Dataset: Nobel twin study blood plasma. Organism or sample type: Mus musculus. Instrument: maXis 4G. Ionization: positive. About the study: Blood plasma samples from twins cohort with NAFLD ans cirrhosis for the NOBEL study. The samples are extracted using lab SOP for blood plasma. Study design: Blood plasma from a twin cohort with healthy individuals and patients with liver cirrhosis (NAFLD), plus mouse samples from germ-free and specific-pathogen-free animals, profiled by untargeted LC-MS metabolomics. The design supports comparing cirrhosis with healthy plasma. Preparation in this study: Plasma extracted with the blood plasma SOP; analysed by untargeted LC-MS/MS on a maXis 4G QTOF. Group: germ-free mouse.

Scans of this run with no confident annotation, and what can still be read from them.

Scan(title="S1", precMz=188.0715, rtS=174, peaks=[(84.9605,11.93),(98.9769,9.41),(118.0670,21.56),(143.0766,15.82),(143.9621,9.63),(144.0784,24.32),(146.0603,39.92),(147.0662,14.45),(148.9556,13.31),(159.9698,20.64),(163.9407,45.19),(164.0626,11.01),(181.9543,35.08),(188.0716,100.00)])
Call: Composition C11H10NO2+; not identified further. A better scan would help confirm this. Much of the strong signal is not assigned to this ion.

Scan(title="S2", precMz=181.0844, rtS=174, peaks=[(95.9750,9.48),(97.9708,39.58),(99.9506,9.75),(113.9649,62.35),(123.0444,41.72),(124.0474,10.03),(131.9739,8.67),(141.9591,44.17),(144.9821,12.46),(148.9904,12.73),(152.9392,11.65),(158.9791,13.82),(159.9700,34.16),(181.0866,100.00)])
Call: Reads as inorganic or metal-containing ion. A better scan would help confirm this. Estimated probability 0.78.

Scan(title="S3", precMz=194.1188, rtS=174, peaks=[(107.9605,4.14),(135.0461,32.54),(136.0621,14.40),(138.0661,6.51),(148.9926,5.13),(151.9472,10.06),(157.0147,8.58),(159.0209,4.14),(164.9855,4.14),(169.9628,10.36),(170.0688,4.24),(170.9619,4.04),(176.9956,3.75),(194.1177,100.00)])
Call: Ion formula probably C11H16NO2+. A better scan would help confirm this.

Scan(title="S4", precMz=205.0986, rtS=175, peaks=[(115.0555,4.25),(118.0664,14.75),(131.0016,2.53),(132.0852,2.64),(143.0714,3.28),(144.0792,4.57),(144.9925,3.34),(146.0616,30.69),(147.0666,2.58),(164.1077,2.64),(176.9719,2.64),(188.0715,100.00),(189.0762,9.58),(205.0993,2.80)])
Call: Ion formula probably C11H13N2O2+. A better scan would help confirm this. Estimated probability 0.68.
Candidates for C11H12N2O2 [M+H]+, with the chance of each: Tryptophan, NC(Cc1c[nH]c2ccccc12)C(=O)O, p=17%; other, p=83%
Peak formulas, by exact mass: 205.0993: precursor; 188.0715: C11H10NO2+; 146.0616: C9H8NO+; 118.0664: C8H8N+; 115.0555: C9H7+

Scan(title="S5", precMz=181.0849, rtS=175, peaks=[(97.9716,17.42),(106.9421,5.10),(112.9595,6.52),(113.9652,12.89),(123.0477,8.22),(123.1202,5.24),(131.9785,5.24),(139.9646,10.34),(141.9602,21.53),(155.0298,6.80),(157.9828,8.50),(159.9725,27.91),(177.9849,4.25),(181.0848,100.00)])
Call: Reads as inorganic or metal-containing ion. Estimated probability 0.80.

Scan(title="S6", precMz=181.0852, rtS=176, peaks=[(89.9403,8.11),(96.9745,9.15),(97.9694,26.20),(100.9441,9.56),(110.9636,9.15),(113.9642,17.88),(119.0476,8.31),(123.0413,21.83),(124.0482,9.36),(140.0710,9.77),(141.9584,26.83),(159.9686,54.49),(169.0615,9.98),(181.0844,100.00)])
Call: No annotation.

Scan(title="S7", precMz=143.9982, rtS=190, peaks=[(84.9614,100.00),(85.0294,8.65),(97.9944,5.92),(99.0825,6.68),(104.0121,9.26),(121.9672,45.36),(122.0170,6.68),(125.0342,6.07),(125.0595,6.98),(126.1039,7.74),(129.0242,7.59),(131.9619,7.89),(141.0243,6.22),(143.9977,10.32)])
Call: Ion formula probably C3H8Cl2NO+. Another ion of the same compound would help confirm this. Estimated probability 0.84.
Peak formulas, by exact mass: 143.9977: precursor; 84.9614: CH3Cl2+

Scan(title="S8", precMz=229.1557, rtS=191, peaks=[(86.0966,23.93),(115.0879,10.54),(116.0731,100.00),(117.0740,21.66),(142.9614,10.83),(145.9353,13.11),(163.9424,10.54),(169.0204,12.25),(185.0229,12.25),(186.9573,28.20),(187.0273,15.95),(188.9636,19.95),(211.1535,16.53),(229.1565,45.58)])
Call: Composition C11H21N2O3+; not identified further. A better scan would help confirm this. Much of the strong signal is not assigned to this ion.

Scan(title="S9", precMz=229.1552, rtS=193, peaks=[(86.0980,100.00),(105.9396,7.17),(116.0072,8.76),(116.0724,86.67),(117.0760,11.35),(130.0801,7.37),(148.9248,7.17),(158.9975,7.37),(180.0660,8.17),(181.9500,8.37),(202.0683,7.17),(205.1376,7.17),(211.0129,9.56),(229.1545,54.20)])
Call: C11H21N2O3+; most likely C11H20N2O3 as [M+H]+. No structure assigned. Much of the strong signal is not assigned to this ion.

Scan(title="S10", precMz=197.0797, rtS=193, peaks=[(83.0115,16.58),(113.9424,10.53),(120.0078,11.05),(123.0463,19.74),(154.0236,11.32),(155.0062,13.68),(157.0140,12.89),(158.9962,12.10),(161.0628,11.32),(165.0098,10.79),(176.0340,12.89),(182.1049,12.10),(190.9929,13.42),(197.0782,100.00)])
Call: Not annotated.

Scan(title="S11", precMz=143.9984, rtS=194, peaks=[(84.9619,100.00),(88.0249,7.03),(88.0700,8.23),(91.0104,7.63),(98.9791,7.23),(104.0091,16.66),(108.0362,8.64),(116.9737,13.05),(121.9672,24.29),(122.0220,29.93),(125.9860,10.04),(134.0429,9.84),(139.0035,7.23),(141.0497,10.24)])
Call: Ion formula probably C3H8Cl2NO+. Another ion of the same compound would help confirm this.

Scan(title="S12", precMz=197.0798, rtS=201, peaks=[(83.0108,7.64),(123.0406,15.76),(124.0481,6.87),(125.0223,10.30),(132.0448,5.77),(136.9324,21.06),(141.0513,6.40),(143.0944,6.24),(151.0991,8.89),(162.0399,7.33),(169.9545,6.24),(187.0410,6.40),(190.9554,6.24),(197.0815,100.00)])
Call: Not annotated.

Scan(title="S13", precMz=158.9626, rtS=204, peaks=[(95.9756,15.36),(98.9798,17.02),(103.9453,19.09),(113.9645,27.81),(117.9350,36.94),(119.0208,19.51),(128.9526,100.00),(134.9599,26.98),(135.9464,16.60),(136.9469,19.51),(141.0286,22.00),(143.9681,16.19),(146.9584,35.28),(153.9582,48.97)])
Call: Reads as inorganic or metal-containing ion. Estimated probability 0.65.

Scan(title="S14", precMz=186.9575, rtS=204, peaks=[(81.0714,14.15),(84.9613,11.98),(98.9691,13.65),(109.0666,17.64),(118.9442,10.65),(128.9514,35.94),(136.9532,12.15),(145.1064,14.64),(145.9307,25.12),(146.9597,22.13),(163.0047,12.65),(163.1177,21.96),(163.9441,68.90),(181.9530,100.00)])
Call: Reads as inorganic or metal-containing ion. Estimated probability 0.65.

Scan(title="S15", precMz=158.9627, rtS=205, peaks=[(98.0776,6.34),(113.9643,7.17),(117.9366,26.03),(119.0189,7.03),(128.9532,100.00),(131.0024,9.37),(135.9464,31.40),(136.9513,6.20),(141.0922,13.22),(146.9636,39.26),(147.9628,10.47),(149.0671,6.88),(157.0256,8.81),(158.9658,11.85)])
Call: Reads as inorganic or metal-containing ion. Estimated probability 0.80.

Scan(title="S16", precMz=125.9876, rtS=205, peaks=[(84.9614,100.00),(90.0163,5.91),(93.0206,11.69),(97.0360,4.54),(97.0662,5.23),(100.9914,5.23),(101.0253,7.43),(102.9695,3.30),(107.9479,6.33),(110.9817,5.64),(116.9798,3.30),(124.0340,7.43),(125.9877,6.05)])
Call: Reads as inorganic or metal-containing ion. Estimated probability 0.80.

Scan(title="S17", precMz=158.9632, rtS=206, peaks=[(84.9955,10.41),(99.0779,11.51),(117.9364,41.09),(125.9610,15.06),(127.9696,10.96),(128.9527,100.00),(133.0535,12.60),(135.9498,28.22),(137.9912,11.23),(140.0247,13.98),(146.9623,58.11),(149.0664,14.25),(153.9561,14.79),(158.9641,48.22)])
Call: Reads as inorganic or metal-containing ion. Estimated probability 0.65.

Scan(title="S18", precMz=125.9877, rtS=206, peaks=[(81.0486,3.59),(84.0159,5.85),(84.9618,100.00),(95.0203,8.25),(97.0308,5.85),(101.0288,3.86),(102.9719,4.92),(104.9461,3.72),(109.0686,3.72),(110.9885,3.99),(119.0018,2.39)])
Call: Reads as inorganic or metal-containing ion. A better scan would help confirm this. Estimated probability 0.71.

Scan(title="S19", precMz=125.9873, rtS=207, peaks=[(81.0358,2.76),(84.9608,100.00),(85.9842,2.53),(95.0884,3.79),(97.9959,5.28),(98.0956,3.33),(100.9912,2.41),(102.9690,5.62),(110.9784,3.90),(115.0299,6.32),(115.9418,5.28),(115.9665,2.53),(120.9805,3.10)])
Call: Reads as inorganic or metal-containing ion. Estimated probability 0.80.

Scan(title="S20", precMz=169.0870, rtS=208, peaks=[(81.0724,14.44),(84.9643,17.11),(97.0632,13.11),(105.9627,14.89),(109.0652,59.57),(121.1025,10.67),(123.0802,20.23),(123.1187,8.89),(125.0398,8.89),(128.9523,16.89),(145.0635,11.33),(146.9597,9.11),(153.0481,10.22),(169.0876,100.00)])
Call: Composition C9H13O3+; not identified further. A better scan would help confirm this.

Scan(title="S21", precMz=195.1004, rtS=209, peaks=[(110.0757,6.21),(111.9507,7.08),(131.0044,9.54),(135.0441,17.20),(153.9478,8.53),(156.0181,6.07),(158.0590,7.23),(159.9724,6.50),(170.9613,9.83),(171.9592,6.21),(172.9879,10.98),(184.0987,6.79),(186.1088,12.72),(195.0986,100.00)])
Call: Unassigned.

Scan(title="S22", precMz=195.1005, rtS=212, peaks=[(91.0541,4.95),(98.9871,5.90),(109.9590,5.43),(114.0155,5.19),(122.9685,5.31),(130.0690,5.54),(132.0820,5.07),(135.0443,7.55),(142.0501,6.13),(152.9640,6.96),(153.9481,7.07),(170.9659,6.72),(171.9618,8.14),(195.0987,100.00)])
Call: By mass alone: 91.0541 C7H7+. Possible markers: 91.0541 (benzyl or tropylium).

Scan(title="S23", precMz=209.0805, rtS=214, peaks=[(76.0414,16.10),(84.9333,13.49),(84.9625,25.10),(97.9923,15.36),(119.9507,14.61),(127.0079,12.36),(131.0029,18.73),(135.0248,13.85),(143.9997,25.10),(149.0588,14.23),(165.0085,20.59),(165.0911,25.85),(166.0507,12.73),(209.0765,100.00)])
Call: Mass differences fit CO2 to 165.0911.

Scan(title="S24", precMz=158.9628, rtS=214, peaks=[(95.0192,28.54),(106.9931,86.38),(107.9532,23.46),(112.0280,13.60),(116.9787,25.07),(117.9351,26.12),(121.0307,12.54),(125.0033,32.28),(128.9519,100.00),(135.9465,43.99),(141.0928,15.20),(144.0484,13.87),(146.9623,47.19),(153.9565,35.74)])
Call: Reads as inorganic or metal-containing ion. A better scan would help confirm this. Estimated probability 0.76.

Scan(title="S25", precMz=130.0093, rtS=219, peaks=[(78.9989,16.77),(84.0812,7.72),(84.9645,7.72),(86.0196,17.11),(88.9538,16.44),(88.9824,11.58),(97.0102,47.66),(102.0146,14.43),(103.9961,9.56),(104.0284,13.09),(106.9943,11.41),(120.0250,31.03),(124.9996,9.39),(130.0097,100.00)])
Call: Mass differences fit CO to 102.0146, CO2 to 86.0196.

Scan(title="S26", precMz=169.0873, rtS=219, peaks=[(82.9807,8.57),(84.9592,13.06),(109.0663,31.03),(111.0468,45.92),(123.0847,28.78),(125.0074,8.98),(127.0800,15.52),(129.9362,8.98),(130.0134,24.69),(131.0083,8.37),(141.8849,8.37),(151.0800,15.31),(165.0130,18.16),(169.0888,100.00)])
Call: Mass differences fit C2H4O2 to 109.0663. By mass alone: 109.0663 C7H9O+.

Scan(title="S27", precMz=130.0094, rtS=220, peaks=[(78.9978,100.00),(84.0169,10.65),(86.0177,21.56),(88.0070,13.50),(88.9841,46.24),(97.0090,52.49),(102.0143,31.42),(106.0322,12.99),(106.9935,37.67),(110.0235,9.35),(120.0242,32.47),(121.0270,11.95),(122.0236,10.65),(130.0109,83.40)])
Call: Mass differences fit CO to 102.0143.

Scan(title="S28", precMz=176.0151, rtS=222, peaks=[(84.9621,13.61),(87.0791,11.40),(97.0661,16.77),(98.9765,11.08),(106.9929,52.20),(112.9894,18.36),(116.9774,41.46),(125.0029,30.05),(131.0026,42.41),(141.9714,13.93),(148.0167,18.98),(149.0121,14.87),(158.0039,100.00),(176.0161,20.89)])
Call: Unassigned.

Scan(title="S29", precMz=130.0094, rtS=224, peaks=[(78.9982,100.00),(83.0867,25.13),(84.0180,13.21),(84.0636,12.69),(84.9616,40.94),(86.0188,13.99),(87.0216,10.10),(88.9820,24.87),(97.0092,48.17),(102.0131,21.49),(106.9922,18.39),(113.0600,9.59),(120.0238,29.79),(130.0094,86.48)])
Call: No confident match or formula.
